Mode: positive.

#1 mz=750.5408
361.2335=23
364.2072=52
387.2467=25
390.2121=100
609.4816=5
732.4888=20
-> Composition C43H77NO7P+; not identified further. Likely class: Glycerophospholipids. This scan alone may not settle the call. RT = 1224 s.
Peak formulas, by exact mass: 364.2072 C27H26N+

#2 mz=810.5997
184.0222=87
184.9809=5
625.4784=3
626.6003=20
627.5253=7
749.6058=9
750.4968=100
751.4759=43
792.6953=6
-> Tentative composition C46H85NO8P+. This scan alone may not settle the call. Much of the strong signal is not assigned to this ion. RT = 1261 s

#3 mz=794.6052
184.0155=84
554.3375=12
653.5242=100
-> Likely formula C46H84NO7P ([M+H]+, ion C46H85NO7P+). Likely class: Glycerophospholipids. This scan alone may not settle the call. RT = 1271 s.
Peak formulas, by exact mass: 184.0155 C7H7NO3P+; 554.3375 C30H51O7P+•; 653.5242 C39H74O5P+

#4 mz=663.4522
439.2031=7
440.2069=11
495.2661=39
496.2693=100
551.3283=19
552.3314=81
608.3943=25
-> Likely Tris(2,4-di-tert-butylphenyl)phosphate, CC(C)(C)c1ccc(OP(=O)(Oc2ccc(C(C)(C)C)cc2C(C)(C)C)Oc2ccc(C(C)(C)C)cc2C(C)(C)C)c(C(C)(C)C)c1 (C42H63O4P, [M+H]+). RT = 1273 s

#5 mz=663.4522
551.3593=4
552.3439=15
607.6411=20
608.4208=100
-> Composition C42H64O4P+; not identified further. This scan alone may not settle the call. RT = 1273 s

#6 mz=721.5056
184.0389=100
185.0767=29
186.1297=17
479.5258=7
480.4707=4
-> Tentative composition C38H73O12+. This scan alone may not settle the call. Much of the strong signal is not assigned to this ion. RT = 1282 s

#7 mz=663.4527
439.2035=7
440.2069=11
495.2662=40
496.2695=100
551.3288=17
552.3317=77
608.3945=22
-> Likely Tris(2,4-di-tert-butylphenyl)phosphate, CC(C)(C)c1ccc(OP(=O)(Oc2ccc(C(C)(C)C)cc2C(C)(C)C)Oc2ccc(C(C)(C)C)cc2C(C)(C)C)c(C(C)(C)C)c1 (C42H63O4P, [M+H]+). RT = 1282 s

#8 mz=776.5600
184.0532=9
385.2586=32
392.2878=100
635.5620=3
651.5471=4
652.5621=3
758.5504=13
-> Tentative composition C45H79NO7P+. This scan alone may not settle the call. Much of the strong signal is not assigned to this ion. RT = 1293 s

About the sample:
Organism: Homo sapiens
Mass spectrometer: LTQ Velos ETD
Study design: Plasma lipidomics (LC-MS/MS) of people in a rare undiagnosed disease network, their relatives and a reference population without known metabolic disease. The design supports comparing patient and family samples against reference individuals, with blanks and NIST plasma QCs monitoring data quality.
Method: LC-MS/MS lipidomics positive mode
Clinical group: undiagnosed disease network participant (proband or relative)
Material: blood plasma
Data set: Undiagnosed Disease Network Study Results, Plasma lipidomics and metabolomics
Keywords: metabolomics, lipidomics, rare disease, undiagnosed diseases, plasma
